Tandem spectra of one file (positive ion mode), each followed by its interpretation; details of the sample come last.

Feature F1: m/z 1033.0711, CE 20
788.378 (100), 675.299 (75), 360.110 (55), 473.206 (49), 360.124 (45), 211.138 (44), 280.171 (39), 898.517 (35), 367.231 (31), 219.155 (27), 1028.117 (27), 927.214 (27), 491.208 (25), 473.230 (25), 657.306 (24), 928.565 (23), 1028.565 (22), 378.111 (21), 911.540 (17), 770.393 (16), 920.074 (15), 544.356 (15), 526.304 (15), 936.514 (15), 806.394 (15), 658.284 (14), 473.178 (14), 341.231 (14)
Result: Likely multiply charged ion. Another ion of the same compound would help confirm this. Estimated probability 0.90. The spectrum may be mixed. tR 2.0 min.

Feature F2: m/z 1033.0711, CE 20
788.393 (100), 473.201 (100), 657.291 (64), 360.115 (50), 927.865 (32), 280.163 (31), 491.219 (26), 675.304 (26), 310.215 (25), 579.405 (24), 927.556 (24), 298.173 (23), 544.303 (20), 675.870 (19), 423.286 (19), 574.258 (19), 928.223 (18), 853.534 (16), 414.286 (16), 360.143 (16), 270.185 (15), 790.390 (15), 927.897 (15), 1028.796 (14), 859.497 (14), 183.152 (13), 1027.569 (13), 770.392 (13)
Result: Likely multiply charged ion. Another ion of the same compound would help confirm this. Estimated probability 0.90. The spectrum may be mixed. tR 2.0 min.

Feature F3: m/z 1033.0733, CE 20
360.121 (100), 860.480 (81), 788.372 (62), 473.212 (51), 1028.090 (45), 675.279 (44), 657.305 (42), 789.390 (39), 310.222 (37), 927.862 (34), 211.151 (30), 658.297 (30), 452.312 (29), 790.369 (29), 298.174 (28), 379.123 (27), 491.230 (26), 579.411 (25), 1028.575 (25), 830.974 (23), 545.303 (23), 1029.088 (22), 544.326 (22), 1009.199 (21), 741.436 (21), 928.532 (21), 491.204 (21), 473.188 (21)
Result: Likely multiply charged ion. Another ion of the same compound would help confirm this. Estimated probability 0.90. The spectrum may be mixed. tR 2.0 min.

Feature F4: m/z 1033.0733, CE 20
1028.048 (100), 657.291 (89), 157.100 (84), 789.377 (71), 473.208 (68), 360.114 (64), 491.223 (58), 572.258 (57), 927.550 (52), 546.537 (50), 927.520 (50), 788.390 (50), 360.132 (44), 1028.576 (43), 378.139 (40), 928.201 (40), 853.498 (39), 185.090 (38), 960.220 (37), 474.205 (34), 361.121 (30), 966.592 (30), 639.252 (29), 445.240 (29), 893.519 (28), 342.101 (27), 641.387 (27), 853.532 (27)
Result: Likely multiply charged ion. Another ion of the same compound would help confirm this. Estimated probability 0.90. The spectrum may be mixed. tR 2.0 min.

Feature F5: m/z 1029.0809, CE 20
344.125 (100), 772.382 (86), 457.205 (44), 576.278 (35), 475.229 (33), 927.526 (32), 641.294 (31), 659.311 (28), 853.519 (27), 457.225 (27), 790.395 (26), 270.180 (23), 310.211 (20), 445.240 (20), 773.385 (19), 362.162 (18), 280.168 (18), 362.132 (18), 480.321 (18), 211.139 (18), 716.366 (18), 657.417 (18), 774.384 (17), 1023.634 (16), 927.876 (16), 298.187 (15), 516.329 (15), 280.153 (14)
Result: Likely multiply charged ion. Another ion of the same compound would help confirm this. Estimated probability 0.90. The spectrum may be mixed. tR 2.1 min.

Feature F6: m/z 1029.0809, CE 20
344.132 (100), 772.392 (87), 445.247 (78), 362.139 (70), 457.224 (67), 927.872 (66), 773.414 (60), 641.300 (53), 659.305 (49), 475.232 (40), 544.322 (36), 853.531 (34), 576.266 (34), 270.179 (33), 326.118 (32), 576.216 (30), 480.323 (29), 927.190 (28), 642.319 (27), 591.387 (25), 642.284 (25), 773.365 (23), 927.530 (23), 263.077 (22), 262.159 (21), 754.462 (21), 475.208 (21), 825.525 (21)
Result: Likely multiply charged ion. Another ion of the same compound would help confirm this. Estimated probability 0.90. The spectrum may be mixed. tR 2.1 min.

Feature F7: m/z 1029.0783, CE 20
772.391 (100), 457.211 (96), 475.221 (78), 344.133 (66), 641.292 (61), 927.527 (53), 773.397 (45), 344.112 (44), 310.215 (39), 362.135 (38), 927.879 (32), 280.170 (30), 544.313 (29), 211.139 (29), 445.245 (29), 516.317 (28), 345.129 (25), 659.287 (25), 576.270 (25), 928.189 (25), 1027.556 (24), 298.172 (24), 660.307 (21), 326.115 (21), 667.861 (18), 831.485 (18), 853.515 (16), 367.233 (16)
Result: Likely multiply charged ion. Another ion of the same compound would help confirm this. Estimated probability 0.90. The spectrum may be mixed. tR 2.1 min.

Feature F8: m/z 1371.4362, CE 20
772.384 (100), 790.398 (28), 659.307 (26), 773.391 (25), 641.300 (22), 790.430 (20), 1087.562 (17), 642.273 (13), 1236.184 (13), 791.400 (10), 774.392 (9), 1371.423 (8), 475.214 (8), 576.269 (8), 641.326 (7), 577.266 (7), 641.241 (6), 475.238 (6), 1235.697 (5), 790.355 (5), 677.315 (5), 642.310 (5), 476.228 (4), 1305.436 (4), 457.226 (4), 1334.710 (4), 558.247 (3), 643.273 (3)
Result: Likely multiply charged ion. Another ion of the same compound would help confirm this. Estimated probability 0.90. The spectrum may be mixed. tR 2.1 min.

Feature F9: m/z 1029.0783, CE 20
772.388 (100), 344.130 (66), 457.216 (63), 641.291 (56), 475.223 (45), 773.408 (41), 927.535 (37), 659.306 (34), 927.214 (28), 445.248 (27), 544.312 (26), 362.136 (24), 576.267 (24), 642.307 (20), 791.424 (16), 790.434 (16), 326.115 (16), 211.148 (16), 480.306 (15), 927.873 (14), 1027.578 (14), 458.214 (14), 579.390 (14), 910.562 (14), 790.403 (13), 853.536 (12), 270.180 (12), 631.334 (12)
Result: Likely multiply charged ion. Another ion of the same compound would help confirm this. Estimated probability 0.90. The spectrum may be mixed. tR 2.1 min.

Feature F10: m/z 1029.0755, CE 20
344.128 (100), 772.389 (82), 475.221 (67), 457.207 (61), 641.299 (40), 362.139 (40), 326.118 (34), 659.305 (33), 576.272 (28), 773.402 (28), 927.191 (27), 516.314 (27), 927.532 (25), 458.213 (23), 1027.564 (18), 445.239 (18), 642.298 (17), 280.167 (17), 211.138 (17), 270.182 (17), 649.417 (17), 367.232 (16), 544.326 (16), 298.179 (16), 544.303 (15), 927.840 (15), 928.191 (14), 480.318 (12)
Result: Likely multiply charged ion. Another ion of the same compound would help confirm this. Estimated probability 0.90. The spectrum may be mixed. tR 2.1 min.

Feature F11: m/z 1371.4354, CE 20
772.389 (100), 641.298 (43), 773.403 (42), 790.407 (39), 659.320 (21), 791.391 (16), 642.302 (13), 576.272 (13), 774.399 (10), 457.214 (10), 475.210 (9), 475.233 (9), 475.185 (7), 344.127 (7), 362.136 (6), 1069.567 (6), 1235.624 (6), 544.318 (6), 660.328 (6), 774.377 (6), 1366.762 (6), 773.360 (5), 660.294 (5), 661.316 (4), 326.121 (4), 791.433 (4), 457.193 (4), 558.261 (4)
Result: Likely multiply charged ion. Another ion of the same compound would help confirm this. Estimated probability 0.90. The spectrum may be mixed. tR 2.1 min.

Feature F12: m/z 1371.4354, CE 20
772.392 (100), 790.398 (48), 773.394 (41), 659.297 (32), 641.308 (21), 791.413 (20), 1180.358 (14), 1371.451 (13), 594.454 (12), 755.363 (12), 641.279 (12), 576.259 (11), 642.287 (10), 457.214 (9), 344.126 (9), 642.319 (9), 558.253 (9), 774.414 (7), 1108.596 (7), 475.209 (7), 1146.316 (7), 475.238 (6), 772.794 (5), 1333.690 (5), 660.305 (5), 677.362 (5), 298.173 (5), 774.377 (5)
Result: Likely multiply charged ion. Another ion of the same compound would help confirm this. Estimated probability 0.90. The spectrum may be mixed. tR 2.1 min.

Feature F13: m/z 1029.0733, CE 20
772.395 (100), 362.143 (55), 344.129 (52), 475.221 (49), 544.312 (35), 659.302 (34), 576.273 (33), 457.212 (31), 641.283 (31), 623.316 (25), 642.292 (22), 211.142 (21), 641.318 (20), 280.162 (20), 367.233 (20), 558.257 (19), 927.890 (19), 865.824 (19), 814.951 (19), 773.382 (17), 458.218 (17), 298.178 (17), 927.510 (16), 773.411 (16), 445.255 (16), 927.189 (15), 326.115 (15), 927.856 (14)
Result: Likely multiply charged ion. Another ion of the same compound would help confirm this. Estimated probability 0.90. The spectrum may be mixed. tR 2.1 min.

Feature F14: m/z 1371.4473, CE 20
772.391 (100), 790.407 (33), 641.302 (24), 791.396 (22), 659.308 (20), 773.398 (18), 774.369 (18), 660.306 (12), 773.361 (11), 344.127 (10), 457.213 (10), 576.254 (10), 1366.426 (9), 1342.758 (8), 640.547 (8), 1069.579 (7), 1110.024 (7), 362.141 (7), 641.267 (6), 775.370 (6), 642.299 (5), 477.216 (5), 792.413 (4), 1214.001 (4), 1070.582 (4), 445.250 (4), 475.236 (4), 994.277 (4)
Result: Likely multiply charged ion. Another ion of the same compound would help confirm this. Estimated probability 0.90. The spectrum may be mixed. tR 2.1 min.

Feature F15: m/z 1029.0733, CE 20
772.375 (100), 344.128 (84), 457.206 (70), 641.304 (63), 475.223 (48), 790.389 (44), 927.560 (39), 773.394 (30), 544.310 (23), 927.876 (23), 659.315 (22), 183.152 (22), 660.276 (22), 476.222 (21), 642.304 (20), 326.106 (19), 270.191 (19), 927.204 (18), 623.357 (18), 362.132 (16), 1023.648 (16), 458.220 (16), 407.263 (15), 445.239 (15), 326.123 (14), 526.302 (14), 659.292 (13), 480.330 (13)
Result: Likely multiply charged ion. Another ion of the same compound would help confirm this. Estimated probability 0.90. The spectrum may be mixed. tR 2.2 min.

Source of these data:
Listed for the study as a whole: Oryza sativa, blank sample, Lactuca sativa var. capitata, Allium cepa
MS platform: Waters Xevo G2 Q-Tof
This injection: growth med: soil (promix and vermiculite); cultivar: Naga tougan; tissue: leaf, stem; organism: Benincasa hispida
Dataset: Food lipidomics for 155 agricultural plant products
